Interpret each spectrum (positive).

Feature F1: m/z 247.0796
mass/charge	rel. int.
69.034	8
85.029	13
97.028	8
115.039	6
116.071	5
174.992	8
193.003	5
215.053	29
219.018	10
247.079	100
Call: Neutral losses: CH4O to 215.053. Low-mass fragments fit 116.071 C5H10NO2+, 115.039 C5H7O3+, 85.029 C4H5O2+, 69.034 C4H5O+. Retention time: 0.4 min.

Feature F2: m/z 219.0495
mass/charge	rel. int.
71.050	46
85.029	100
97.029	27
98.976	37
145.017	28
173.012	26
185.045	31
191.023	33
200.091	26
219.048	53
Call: Low-mass fragments fit 85.029 C4H5O2+, 71.050 C4H7O+. Retention time: 0.4 min.

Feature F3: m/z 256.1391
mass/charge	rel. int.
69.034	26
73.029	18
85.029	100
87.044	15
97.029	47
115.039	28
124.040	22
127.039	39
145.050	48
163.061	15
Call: Not annotated. Retention time: 0.4 min.

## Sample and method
Mass spectrometer: Q Exactive
Run type: medium control
Material: bedding
Data set: ONR RatStudy
Accession: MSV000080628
